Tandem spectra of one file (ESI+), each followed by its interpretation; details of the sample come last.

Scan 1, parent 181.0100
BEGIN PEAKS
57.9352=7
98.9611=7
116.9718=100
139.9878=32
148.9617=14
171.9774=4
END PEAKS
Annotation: Reads as inorganic or metal-containing ion. tR 10.7 min.

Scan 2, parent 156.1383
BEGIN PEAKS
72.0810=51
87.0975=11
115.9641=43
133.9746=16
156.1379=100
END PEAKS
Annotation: Tentative composition C9H18NO+. tR 10.8 min.

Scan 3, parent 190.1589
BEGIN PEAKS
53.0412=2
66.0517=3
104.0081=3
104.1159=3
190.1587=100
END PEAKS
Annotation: Ion formula C13H20N+; adduct and structure open. A better scan would help confirm this. tR 10.8 min.

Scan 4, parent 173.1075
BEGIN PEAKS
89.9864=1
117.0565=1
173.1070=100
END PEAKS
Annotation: Ion formula C11H13N2+; adduct and structure open. A better scan would help confirm this. tR 10.9 min.
Peak assignments: 117.0565: C8H7N+• | 173.1070: precursor

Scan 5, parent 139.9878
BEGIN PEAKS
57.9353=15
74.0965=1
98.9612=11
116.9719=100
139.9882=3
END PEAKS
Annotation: Reads as inorganic or metal-containing ion. tR 10.9 min.

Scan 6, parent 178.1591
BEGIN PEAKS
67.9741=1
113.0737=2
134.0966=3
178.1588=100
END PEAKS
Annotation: Likely formula C12H19N ([M+H]+, ion C12H20N+). tR 11.0 min.

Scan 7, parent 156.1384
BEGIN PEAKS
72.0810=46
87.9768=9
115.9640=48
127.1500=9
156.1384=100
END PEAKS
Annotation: Likely formula C9H17NO ([M+H]+, ion C9H18NO+). tR 11.0 min.

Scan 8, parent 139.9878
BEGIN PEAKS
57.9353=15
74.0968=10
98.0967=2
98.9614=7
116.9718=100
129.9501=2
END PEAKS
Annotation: Reads as inorganic or metal-containing ion. A better scan would help confirm this. tR 11.1 min.

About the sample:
Mass spectrometer: Q Exactive
This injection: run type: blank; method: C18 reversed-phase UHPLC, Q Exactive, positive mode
Data set: SEED - Rat Cecum
Keywords: SEED, CMI, rat, cecum
